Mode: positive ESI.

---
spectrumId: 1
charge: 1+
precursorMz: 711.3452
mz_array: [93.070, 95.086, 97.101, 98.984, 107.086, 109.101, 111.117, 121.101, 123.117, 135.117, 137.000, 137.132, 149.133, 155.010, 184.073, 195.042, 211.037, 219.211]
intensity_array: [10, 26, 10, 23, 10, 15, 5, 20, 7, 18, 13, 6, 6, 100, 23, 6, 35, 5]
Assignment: Fragments with one fitting formula: 149.133 C11H17+, 137.132 C10H17+, 135.117 C10H15+, 123.117 C9H15+, 121.101 C9H13+, 109.101 C8H13+, 107.086 C8H11+, 97.101 C7H13+, 95.086 C7H11+, 93.070 C7H9+. Observed at 46.2 min.

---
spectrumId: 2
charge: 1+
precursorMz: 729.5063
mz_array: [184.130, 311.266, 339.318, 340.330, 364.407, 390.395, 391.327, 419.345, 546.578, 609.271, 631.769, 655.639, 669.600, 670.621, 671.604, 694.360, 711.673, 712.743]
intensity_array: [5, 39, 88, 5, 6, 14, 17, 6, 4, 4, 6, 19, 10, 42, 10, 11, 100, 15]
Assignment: Composition C40H74O9P+; not identified further. A better scan would help confirm this. Much of the strong signal is not assigned to this ion. Observed at 45.2 min.

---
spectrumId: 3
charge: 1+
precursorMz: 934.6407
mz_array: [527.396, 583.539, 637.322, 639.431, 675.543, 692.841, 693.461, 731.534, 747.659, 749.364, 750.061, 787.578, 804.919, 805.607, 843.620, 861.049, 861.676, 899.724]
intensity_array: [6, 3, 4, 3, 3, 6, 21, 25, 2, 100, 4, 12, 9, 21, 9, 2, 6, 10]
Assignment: Tentative composition C56H88NO10+. A better scan would help confirm this. Much of the strong signal is not assigned to this ion. Observed at 45.7 min.

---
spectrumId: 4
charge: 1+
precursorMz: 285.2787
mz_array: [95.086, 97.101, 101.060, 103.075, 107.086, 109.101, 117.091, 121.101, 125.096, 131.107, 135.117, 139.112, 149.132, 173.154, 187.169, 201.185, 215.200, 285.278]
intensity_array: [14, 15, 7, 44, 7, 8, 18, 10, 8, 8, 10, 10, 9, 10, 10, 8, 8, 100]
ann: ["C7H11+", "C7H13+", "C5H9O2+", "C5H11O2+", "C8H11+", "C8H13+", "C6H13O2+", "C9H13+", "C8H13O+", "C7H15O2+", "C10H15+", "C9H15O+", "C11H17+", "C10H21O2+", "C11H23O2+ (loss of C7H14)", "C12H25O2+ (loss of C6H12)", "C13H27O2+ (loss of C5H10)", "C18H37O2+ (precursor)"]
Assignment: Ion C18H37O2+, likely [M+H]+ of C18H36O2; structure open. Likely class: Fatty Acyls. (p = 0.98). Observed at 46.2 min.
Chance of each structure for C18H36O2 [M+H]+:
  8% Methyl heptadecanoate, CCCCCCCCCCCCCCCCC(=O)OC
  4% stearic acid, CCCCCCCCCCCCCCCCCC(=O)O
  88% something else

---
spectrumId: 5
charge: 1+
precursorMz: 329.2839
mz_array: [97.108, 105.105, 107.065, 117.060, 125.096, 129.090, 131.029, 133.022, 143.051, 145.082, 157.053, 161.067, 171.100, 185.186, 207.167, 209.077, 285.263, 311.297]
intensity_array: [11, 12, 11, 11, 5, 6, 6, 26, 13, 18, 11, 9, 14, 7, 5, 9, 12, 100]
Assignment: Composition C23H37O+; not identified further. A better scan would help confirm this. Much of the strong signal is not assigned to this ion. Observed at 45.5 min.

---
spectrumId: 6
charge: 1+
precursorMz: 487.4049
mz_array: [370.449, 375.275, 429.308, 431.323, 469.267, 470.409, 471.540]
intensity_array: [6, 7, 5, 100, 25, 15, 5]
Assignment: Tentative composition C34H51N2+. A better scan would help confirm this. Observed at 45.6 min.

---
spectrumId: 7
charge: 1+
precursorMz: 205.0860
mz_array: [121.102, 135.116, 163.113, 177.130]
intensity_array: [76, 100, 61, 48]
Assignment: Tentative composition C12H13O3+. A better scan would help confirm this. Observed at 45.3 min.

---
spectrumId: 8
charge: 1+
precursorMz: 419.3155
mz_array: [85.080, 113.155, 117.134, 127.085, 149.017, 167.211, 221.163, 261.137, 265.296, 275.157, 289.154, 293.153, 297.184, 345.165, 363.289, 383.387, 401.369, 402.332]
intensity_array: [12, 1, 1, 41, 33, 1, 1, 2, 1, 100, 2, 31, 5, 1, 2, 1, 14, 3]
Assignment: Tentative composition C26H43O4+. A better scan would help confirm this. Much of the strong signal is not assigned to this ion. Observed at 45.3 min.

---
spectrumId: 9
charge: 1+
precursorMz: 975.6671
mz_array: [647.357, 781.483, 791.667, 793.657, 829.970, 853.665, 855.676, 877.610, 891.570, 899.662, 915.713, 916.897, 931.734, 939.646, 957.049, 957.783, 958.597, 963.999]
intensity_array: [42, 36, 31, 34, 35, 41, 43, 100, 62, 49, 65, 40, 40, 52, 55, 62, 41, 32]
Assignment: Tentative composition C58H91N2O10+. Another ion of the same compound would help confirm this. Observed at 45.8 min.

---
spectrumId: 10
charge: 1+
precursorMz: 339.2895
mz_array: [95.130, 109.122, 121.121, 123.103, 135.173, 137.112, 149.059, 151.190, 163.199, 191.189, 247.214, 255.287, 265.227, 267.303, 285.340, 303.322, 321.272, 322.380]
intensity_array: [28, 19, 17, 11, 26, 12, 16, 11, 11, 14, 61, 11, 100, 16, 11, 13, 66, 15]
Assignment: Composition C21H39O3+; not identified further. A better scan would help confirm this. Observed at 45.2 min.

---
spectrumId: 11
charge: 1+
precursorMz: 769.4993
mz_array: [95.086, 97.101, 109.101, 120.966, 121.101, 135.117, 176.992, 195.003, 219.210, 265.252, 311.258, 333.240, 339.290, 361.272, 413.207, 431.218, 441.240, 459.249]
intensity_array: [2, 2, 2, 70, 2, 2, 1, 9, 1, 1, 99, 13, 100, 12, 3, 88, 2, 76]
ann: [null, null, null, null, null, null, null, "C3H9NaO6P+", null, null, "C19H35O3+", "C19H34NaO3+", "C21H39O3+", null, null, null, null, null]
Assignment: Tentative composition C40H75NaO10P+. Likely class: Glycerophospholipids. (p = 0.69). Observed at 45.8 min.

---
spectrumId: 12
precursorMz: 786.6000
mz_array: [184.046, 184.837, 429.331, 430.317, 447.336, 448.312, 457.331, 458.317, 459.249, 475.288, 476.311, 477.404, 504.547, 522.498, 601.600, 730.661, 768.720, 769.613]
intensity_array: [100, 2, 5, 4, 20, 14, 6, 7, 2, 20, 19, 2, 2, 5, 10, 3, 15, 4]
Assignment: Tentative composition C44H85NO8P+. Observed at 45.2 min.

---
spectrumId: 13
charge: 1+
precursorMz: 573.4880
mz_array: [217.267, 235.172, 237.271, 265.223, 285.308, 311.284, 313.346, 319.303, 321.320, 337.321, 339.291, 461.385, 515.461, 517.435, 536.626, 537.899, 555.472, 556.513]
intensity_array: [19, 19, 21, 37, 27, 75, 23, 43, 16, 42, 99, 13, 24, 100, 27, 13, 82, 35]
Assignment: Tentative composition C37H65O4+. Observed at 45.4 min.

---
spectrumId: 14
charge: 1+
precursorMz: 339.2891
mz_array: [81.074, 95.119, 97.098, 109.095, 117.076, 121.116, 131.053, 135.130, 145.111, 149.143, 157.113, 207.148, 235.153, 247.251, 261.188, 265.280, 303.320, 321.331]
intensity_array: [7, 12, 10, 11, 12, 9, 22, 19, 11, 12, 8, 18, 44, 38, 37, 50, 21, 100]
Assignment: Composition C21H39O3+; not identified further. A better scan would help confirm this. Much of the strong signal is not assigned to this ion. Observed at 46.3 min.

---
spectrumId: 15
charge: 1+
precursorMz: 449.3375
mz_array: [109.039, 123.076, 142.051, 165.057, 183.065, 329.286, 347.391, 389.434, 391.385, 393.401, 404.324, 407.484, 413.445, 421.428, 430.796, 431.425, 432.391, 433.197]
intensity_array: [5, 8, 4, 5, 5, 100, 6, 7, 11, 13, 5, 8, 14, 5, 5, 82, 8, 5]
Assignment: Tentative composition C26H45N2O4+. A better scan would help confirm this. Observed at 46.2 min.

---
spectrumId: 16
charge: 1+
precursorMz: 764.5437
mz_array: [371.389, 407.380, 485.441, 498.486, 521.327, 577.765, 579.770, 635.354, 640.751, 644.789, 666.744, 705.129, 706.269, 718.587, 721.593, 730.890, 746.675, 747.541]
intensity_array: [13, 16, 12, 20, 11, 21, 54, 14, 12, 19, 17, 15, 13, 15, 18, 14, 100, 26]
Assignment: Tentative composition C40H79NO10P+. A better scan would help confirm this. Much of the strong signal is not assigned to this ion. Observed at 45.8 min.

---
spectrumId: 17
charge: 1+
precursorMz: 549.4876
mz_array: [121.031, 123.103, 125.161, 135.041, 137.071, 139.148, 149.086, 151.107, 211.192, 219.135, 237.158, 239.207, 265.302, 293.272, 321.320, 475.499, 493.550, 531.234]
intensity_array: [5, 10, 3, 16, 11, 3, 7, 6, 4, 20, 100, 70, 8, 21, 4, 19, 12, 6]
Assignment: Composition C35H65O4+; not identified further. A better scan would help confirm this. Observed at 46.3 min.

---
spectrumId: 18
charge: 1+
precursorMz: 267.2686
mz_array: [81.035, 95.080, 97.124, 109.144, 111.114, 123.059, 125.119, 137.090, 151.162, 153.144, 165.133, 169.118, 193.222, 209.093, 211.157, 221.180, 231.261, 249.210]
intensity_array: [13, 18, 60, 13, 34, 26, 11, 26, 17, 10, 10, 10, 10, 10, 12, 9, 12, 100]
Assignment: Composition C18H35O+; not identified further. A better scan would help confirm this. Much of the strong signal is not assigned to this ion. Observed at 46.0 min.

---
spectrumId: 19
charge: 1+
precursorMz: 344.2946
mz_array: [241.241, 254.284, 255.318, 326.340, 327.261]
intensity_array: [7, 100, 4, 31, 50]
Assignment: Tentative composition C23H38NO+. Observed at 46.3 min.

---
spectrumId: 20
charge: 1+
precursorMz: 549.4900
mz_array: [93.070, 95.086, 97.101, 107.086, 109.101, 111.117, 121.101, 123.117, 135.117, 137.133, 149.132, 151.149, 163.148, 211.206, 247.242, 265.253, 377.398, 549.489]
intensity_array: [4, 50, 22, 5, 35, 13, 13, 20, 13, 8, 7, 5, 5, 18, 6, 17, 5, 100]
ann: ["C7H9+", "C7H11+", "C7H13+", "C8H11+", "C8H13+", "C8H15+", "C9H13+", "C9H15+", "C10H15+", "C10H17+", "C11H17+", "C11H19+", "C12H19+", "C14H27O+", "C18H31+", "C18H33O+", null, "C35H65O4+ (precursor)"]
Assignment: Ion C35H65O4+, likely [M+H-H2O]+ of C35H66O5; structure open. Likely class: Glycerolipids. (p = 0.89). Observed at 45.4 min.

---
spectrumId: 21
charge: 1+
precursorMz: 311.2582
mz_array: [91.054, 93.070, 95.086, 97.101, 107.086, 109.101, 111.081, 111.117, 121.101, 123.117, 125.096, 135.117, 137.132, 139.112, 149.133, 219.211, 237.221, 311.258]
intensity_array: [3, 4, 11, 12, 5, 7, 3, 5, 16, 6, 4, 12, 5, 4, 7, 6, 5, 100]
ann: ["C7H7+", "C7H9+", "C7H11+", "C7H13+", "C8H11+", "C8H13+", "C7H11O+", "C8H15+", "C9H13+", "C9H15+", "C8H13O+", "C10H15+", "C10H17+", "C9H15O+", "C11H17+", "C16H27+ (loss of C3H8O3)", "C16H29O+ (loss of C3H6O2)", "C19H35O3+ (precursor)"]
Assignment: Composition C19H35O3+; not identified further. (p = 1.00). Observed at 46.0 min.

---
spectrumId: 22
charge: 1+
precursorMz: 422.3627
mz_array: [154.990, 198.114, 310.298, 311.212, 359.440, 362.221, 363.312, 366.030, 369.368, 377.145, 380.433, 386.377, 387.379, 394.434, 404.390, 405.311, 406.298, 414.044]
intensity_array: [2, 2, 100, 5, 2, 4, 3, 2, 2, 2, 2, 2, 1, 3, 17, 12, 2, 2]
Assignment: Tentative composition C26H48NO3+. A better scan would help confirm this. Much of the strong signal is not assigned to this ion. Observed at 46.1 min.

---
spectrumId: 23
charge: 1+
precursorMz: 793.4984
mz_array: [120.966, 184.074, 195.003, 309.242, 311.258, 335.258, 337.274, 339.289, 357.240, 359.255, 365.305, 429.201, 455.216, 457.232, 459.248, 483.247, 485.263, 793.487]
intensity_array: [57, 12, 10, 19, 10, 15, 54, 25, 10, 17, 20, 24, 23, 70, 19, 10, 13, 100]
ann: [null, "C9H12O4+•", "C3H9NaO6P+", "C19H33O3+", "C19H35O3+", null, null, null, null, "C21H36NaO3+", null, "C19H35NaO7P+", "C21H37NaO7P+", "C21H39NaO7P+", "C21H41NaO7P+", "C23H41NaO7P+", "C23H43NaO7P+", null]
Assignment: Tentative composition C42H75NaO10P+. Observed at 45.2 min.

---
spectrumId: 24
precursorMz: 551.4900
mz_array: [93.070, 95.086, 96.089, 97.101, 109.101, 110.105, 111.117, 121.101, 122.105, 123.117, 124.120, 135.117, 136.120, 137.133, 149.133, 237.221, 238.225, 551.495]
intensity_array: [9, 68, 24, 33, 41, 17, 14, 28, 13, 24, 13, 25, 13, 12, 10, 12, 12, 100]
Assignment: Fragments with one fitting formula: 149.133 C11H17+, 137.133 C10H17+, 135.117 C10H15+, 123.117 C9H15+, 121.101 C9H13+, 111.117 C8H15+, 109.101 C8H13+, 97.101 C7H13+, 95.086 C7H11+, 93.070 C7H9+. Observed at 46.1 min.

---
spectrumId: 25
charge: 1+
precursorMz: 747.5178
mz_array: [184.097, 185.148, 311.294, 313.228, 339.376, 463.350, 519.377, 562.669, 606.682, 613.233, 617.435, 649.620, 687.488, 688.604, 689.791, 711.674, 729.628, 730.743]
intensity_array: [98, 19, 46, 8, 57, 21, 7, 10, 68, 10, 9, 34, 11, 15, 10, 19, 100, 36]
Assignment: Tentative composition C40H76O10P+. Another ion of the same compound would help confirm this. Much of the strong signal is not assigned to this ion. Observed at 45.9 min.

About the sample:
Organism: Homo sapiens
Mass spectrometer: LTQ Orbitrap Velos
Run details: material: primary human airway epithelial cells; method: lipidomics, positive mode, LC-MS/MS, LTQ Orbitrap Velos; extract: MPLEx chloroform/methanol, lipid phase; treatment: icMERS-CoV infection; time: 36 h
Data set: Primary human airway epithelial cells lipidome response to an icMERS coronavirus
